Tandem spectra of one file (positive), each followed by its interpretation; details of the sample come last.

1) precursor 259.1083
259.110 (92, C14H15N2O3+ precursor), 253.169 (69), 245.091 (282, C13H13N2O3+ (loss of CH2)), 231.112 (352, C13H15N2O2+ (loss of CO)), 215.115 (68), 203.083 (138), 197.128 (90), 188.072 (198), 186.086 (58), 175.086 (62, C10H11N2O+ (loss of C4H4O2)), 156.083 (82), 146.060 (143, C9H8NO+ (loss of C5H7NO2)), 136.075 (85, C8H10NO+ (loss of C6H5NO2)), 130.065 (71, C9H8N+ (loss of C5H7NO3)), 129.102 (87), 125.068 (66), 120.081 (999, C8H10N+ (loss of C6H5NO3)), 103.051 (62, C3H7N2O2+ (loss of C11H8O)), 91.056 (129), 86.094 (228), 84.080 (115, C5H10N+ (loss of C9H5NO3)), 84.043 (270, C4H6NO+ (loss of C10H9NO2))
Call: Ion formula probably C14H15N2O3+. Confidence 0.64. tR 1.2 min.

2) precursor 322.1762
322.178 (35, C16H24N3O4+ precursor), 248.149 (29), 247.144 (221, C14H19N2O2+ (loss of C2H5NO2)), 224.110 (58), 223.108 (718, C11H15N2O3+ (loss of C5H9NO)), 220.152 (84), 219.149 (730, C13H19N2O+ (loss of C3H5NO3)), 121.083 (67), 120.080 (999, C8H10N+), 103.054 (15)
Call: Likely Val-Phe-Gly, CC(C)C(N)C(=O)NC(Cc1ccccc1)C(=O)NCC(=O)O or a close isomer (C16H23N3O4, [M+H]+). Confidence 0.79. tR 1.2 min.
Possible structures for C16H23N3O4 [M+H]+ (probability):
  Val-Phe-Gly, CC(C)C(N)C(=O)NC(Cc1ccccc1)C(=O)NCC(=O)O (79%)
  other (21%)

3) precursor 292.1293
292.130 (237, C14H18N3O4+ precursor), 274.120 (71, C14H16N3O3+ (loss of H2O)), 246.123 (209, C13H16N3O2+ (loss of CH2O2)), 245.098 (52), 206.102 (94), 205.097 (672, C11H13N2O2+ (loss of C3H5NO2)), 189.075 (56), 188.071 (999, C11H10NO2+ (loss of C3H8N2O2)), 170.060 (74, C11H8NO+ (loss of C3H10N2O3)), 159.092 (172, C10H11N2+ (loss of C4H7NO4)), 146.060 (403, C9H8NO+ (loss of C5H10N2O3)), 144.081 (144, C10H10N+ (loss of C4H8N2O4)), 143.073 (62), 142.065 (52, C10H8N+ (loss of C4H10N2O4)), 136.077 (326, C8H10NO+ (loss of C6H8N2O3)), 132.081 (116, C9H10N+ (loss of C5H8N2O4)), 130.065 (166, C9H8N+ (loss of C5H10N2O4)), 120.080 (65, C8H10N+ (loss of C6H8N2O4)), 118.064 (185, C8H8N+ (loss of C6H10N2O4)), 115.051 (133, C4H7N2O2+ (loss of C10H11NO2)), 86.096 (102, C5H12N+), 84.081 (75, C5H10N+)
Call: Likely NC(CO)C(=O)NC(Cc1c[nH]c2ccccc12)C(=O)O or a close isomer (C14H17N3O4, [M+H]+). Confidence 0.74. tR 1.2 min.
Possible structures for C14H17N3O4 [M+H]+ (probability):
  NC(CO)C(=O)NC(Cc1c[nH]c2ccccc12)C(=O)O (74%)
  NC(COC(=O)C(N)Cc1c[nH]c2ccccc12)C(=O)O (4%)
  other (22%)

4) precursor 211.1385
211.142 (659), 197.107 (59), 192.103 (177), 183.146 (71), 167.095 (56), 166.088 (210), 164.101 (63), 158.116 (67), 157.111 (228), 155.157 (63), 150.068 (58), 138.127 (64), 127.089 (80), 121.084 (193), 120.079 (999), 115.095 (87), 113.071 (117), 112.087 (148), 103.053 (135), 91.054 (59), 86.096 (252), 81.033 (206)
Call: No annotation. tR 1.2 min.

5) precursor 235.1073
235.107 (537, C12H15N2O3+ precursor), 217.110 (32), 208.118 (49), 207.111 (272, C11H15N2O2+ (loss of CO)), 191.073 (31), 189.102 (65, C11H13N2O+ (loss of CH2O2)), 189.046 (42), 163.098 (33), 162.091 (169, C10H12NO+ (loss of C2H3NO2)), 146.057 (32), 145.082 (31), 144.080 (30), 129.098 (34), 123.046 (34), 121.082 (81), 120.080 (999, C8H10N+ (loss of C4H5NO3)), 114.040 (77), 113.035 (34), 110.068 (69), 103.052 (53), 86.095 (71), 84.080 (46, C5H10N+ (loss of C7H5NO3))
Call: Tentatively CYCLO(-PHE-SER), O=C1NC(Cc2ccccc2)C(=O)NC1CO or a related isomer (C12H14N2O3, [M+H]+). Likely class: Carboxylic acids and derivatives. This scan alone may not settle the call. Confidence 0.69. tR 1.0 min.
Possible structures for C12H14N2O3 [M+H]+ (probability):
  CYCLO(-PHE-SER), O=C1NC(Cc2ccccc2)C(=O)NC1CO (69%)
  other (31%)

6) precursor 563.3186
561.305 (26), 560.290 (52), 480.246 (41), 332.168 (26), 331.161 (134), 323.178 (165), 322.176 (864), 292.135 (28), 286.182 (24), 248.148 (125), 247.144 (638, C14H19N2O2+), 224.110 (41), 223.107 (479, C11H15N2O3+), 220.150 (32), 219.150 (324, C13H19N2O+), 188.069 (30), 157.094 (25), 156.077 (28), 136.074 (42), 121.083 (91), 120.081 (999, C8H10N+), 110.070 (29)
Call: Ion C27H43N6O7+, likely [M+H]+ of C27H42N6O7; structure open. Confidence 0.84. tR 1.2 min.

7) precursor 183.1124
183.112 (999, C9H15N2O2+ precursor), 171.053 (76), 165.102 (329, C9H13N2O+ (loss of H2O)), 164.104 (45), 164.070 (245), 159.971 (106), 150.057 (47), 149.043 (56), 147.093 (316, C9H11N2+ (loss of 2 H2O)), 140.071 (98, C7H10NO2+ (loss of C2H5N)), 136.096 (51), 135.092 (81, C8H11N2+ (loss of CH4O2)), 132.067 (106), 131.057 (64), 123.091 (57, C7H11N2+ (loss of C2H4O2)), 122.084 (90), 122.059 (70, C7H8NO+ (loss of C2H7NO)), 121.073 (97), 109.073 (289), 108.086 (48), 86.096 (115, C5H12N+ (loss of C4H3NO2)), 84.080 (43, C5H10N+ (loss of C4H5NO2))
Call: Ion C9H15N2O2+, likely [M+H]+ of C9H14N2O2; structure open. Confidence 0.81. tR 1.0 min.

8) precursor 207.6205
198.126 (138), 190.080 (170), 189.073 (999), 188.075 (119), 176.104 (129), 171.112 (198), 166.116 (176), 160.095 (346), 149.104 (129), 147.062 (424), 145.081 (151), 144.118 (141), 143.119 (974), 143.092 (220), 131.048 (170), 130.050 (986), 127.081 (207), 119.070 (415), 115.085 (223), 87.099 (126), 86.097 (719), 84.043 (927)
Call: Unknown. tR 1.0 min.

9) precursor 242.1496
242.148 (56, C11H20N3O3+ precursor), 227.132 (41), 226.124 (122), 225.156 (99), 225.124 (869, C11H17N2O3+ (loss of NH3)), 224.082 (73), 223.101 (40), 217.133 (35), 208.097 (51), 198.129 (146), 197.129 (999, C10H17N2O2+ (loss of CH3NO)), 165.103 (48, C9H13N2O+ (loss of C2H7NO2)), 155.080 (41, C7H11N2O2+ (loss of C4H9NO)), 152.090 (48), 147.072 (45), 130.053 (33), 129.104 (71, C6H13N2O+ (loss of C5H7NO2)), 129.063 (169), 87.100 (52), 86.095 (558, C5H12N+ (loss of C6H8N2O3)), 85.047 (34), 84.044 (230, C4H6NO+ (loss of C7H14N2O2))
Call: Tentatively CC(C)CC1NC(=O)C(CCC(N)=O)NC1=O or a related isomer (C11H19N3O3, [M+H]+). Confidence 0.60. tR 1.0 min.
Possible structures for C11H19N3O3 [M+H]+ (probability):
  CC(C)CC1NC(=O)C(CCC(N)=O)NC1=O (60%)
  3-(5-butan-2-yl-3,6-dioxopiperazin-2-yl)propanamide, CCC(C)C1NC(=O)C(CCC(N)=O)NC1=O (in silico) (3%)
  other (37%)

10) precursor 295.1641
295.164 (108), 293.158 (34), 291.089 (57), 289.064 (31), 219.158 (33), 187.108 (67, C8H15N2O3+ (loss of C7H8O)), 183.081 (33), 182.081 (160, C9H12NO3+ (loss of C6H11NO)), 178.084 (41, C10H12NO2+ (loss of C5H11NO2)), 165.052 (89), 156.077 (33), 147.043 (26), 139.122 (28), 136.061 (656, C4H10NO4+ (loss of C11H13N)), 136.036 (37), 120.079 (60, C8H10N+ (loss of C7H13NO4)), 119.035 (49, C4H7O4+ (loss of C11H16N2)), 110.070 (34), 95.061 (26), 87.098 (33), 86.095 (999, C5H12N+), 84.079 (53, C5H10N+)
Call: Likely H-Leu-Tyr-OH, CC(C)CC(N)C(=O)NC(Cc1ccc(O)cc1)C(=O)O or a close isomer (C15H22N2O4, [M+H]+). Confidence 0.77. tR 1.0 min.
Possible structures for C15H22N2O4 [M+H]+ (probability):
  H-Leu-Tyr-OH, CC(C)CC(N)C(=O)NC(Cc1ccc(O)cc1)C(=O)O (25%)
  Ile-Tyr, CCC(C)C(N)C(=O)NC(Cc1ccc(O)cc1)C(=O)O (13%)
  other (62%)

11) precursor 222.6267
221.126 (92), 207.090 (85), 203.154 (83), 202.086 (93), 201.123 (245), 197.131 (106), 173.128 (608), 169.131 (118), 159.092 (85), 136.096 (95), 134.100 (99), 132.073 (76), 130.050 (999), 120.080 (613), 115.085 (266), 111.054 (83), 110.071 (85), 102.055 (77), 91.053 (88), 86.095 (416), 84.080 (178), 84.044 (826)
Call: Unknown. tR 1.2 min.

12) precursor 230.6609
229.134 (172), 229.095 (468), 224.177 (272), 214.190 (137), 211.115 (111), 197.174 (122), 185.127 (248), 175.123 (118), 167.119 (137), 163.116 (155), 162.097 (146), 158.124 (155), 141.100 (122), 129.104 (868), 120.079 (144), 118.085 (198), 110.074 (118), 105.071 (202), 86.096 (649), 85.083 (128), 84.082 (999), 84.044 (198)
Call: No annotation. tR 1.3 min.

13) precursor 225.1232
225.124 (586, C11H17N2O3+ precursor), 208.099 (82), 198.133 (70), 197.129 (501, C10H17N2O2+ (loss of CO)), 194.081 (57, C10H12NO3+ (loss of CH5N)), 179.115 (118), 177.103 (60, C10H13N2O+ (loss of CH4O2)), 162.108 (60), 161.109 (617), 159.970 (58), 154.066 (57, C11H8N+ (loss of H9NO3)), 135.100 (91), 134.096 (999, C9H12N+ (loss of C2H5NO3)), 134.071 (80), 130.089 (72), 121.086 (244, C5H13O3+ (loss of C6H4N2)), 120.079 (167, C8H10N+ (loss of C3H7NO3)), 113.071 (56, C5H9N2O+ (loss of C6H8O2)), 86.097 (835, C5H12N+ (loss of C6H5NO3)), 85.048 (92), 84.080 (239, C5H10N+ (loss of C6H7NO3)), 84.042 (240)
Call: Ion formula probably C11H17N2O3+. Confidence 0.78. tR 1.2 min.

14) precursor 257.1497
257.149 (202, C12H21N2O4+ precursor), 251.152 (193), 231.113 (275), 229.153 (999, C11H21N2O3+ (loss of CO)), 228.185 (176), 223.159 (186), 211.147 (214), 185.106 (168, C12H13N2+ (loss of H8O4)), 178.130 (140), 166.062 (163), 157.110 (166), 156.076 (139), 130.052 (180), 120.081 (857, C8H10N+ (loss of C4H11NO4)), 110.102 (128), 110.069 (212), 102.057 (210), 100.074 (419, C5H10NO+ (loss of C7H11NO3)), 95.057 (130), 86.096 (637, C5H12N+ (loss of C7H9NO4)), 84.081 (209, C5H10N+ (loss of C7H11NO4)), 84.045 (217, C4H6NO+ (loss of C8H15NO3))
Call: Ion C12H21N2O4+, likely [M+H]+ of C12H20N2O4; structure open. Confidence 0.76. tR 1.1 min.

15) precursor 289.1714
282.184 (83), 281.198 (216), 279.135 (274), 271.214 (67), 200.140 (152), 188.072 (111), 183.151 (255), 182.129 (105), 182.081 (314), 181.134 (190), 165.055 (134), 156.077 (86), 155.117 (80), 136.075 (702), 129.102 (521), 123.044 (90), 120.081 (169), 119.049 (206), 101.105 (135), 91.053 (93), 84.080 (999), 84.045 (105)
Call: Small ions: 84.080 C5H10N+, 84.045 C4H6NO+. Often a marker: 84.080 (lysine or pipecolate immonium); isomers are possible. tR 1.2 min.

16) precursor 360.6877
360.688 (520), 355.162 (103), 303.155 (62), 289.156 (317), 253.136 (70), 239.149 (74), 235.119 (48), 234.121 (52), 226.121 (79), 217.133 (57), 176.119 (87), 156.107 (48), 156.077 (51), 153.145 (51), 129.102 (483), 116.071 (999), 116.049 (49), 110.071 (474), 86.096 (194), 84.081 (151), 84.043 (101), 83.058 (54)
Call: Small ions: 116.071 C5H10NO2+, 86.096 C5H12N+, 84.081 C5H10N+. Often a marker: 86.096 (leucine or isoleucine immonium), 84.081 (lysine or pipecolate immonium); isomers are possible. tR 1.1 min.

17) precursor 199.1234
199.123 (645, C13H15N2+ precursor), 197.012 (16), 189.147 (17), 185.062 (18), 178.057 (17), 176.038 (22), 154.068 (22), 153.065 (136), 153.045 (64), 145.076 (17), 144.040 (16), 140.006 (23), 106.072 (101), 105.070 (999, C8H9+ (loss of C5H6N2)), 105.044 (16), 103.050 (29), 97.075 (28), 91.054 (33), 89.960 (16), 86.094 (48), 84.044 (28), 79.054 (55, C6H7+ (loss of C7H8N2))
Call: Ion C13H15N2+, likely [M+H]+ of C13H14N2; structure open. This scan alone may not settle the call. Confidence 0.85. tR 1.2 min.
Possible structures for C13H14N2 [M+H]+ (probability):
  N-(2-ethylphenyl)-1-(1H-pyrrol-2-yl)methanimine, CCc1ccccc1N=Cc1ccc[nH]1 (11%)
  1-[(3-methylphenyl)methyl]pyridin-4-imine, Cc1cccc(Cn2ccc(=N)cc2)c1 (9%)
  1-[(2-methylphenyl)methyl]pyridin-4-imine, Cc1ccccc1Cn1ccc(=N)cc1 (9%)
  other (71%)

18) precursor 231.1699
231.169 (655, C11H23N2O3+ precursor), 229.077 (58), 216.096 (97), 185.170 (62), 178.135 (70), 176.072 (66), 175.112 (56), 156.073 (113), 147.112 (64, C6H15N2O2+ (loss of C5H8O)), 144.046 (64), 132.103 (251, C6H14NO2+ (loss of C5H9NO)), 130.064 (99), 129.102 (103, C6H13N2O+ (loss of C5H10O2)), 121.077 (60, C7H9N2+ (loss of C4H14O3)), 117.072 (198), 116.064 (89), 110.065 (80), 101.106 (68, C5H13N2+ (loss of C6H10O3)), 98.060 (66, C5H8NO+ (loss of C6H15NO2)), 87.096 (119), 86.096 (999, C5H12N+ (loss of C6H11NO3)), 76.037 (58)
Call: Ion C11H23N2O3+, likely [M+H]+ of C11H22N2O3; structure open. Confidence 0.82. tR 1.0 min.

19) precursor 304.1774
304.176 (999, C15H22N5O2+ precursor), 287.148 (75, C15H19N4O2+ (loss of NH3)), 246.127 (69), 245.128 (345, C14H17N2O2+ (loss of CH5N3)), 244.164 (20), 227.176 (34), 218.139 (21), 217.134 (134, C13H17N2O+ (loss of C2H5N3O)), 200.185 (40), 200.109 (57), 199.180 (159), 189.122 (46), 175.087 (55, C10H11N2O+ (loss of C5H11N3O)), 172.111 (37, C12H14N+ (loss of C3H8N4O2)), 130.065 (30, C9H8N+ (loss of C6H14N4O2)), 129.103 (28, C6H13N2O+ (loss of C9H9N3O)), 120.079 (69, C8H10N+ (loss of C7H12N4O2)), 110.070 (37, C5H8N3+ (loss of C10H14N2O2)), 103.057 (20), 98.060 (90, C5H8NO+), 91.053 (47, C7H7+), 86.096 (199, C5H12N+)
Call: Tentatively N=C(N)NCCCC1NC(=O)C(Cc2ccccc2)NC1=O or a related isomer (C15H21N5O2, [M+H]+). Confidence 0.50. tR 1.1 min.
Possible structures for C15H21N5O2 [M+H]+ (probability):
  N=C(N)NCCCC1NC(=O)C(Cc2ccccc2)NC1=O (41%)
  other (59%)

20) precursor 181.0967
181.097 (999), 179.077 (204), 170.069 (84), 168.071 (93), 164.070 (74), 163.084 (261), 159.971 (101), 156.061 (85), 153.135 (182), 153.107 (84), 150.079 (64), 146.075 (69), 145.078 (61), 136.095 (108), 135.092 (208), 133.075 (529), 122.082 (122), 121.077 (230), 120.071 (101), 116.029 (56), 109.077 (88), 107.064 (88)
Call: Ion formula probably C9H13N2O2+. tR 1.1 min.

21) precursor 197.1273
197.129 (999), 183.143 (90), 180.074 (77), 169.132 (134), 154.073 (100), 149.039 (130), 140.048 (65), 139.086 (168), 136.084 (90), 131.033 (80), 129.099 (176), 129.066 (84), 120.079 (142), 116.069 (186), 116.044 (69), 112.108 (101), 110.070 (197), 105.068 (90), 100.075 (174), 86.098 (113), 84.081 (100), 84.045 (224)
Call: Ion formula probably C10H17N2O2+. This scan alone may not settle the call. tR 1.0 min.

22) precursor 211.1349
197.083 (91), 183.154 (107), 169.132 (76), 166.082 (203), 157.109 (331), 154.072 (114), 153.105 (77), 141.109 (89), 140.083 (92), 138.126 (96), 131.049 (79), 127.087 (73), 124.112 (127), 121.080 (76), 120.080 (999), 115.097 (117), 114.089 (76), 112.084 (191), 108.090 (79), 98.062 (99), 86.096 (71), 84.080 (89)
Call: Not annotated. tR 1.2 min.

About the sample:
Study organism: Escherichia coli
Acquired on: maXis 4G
Extract: solid-phase extraction, methanol eluate
Medium: tryptic soy broth
Material: culture supernatant
Project: AMG Bloom Attack
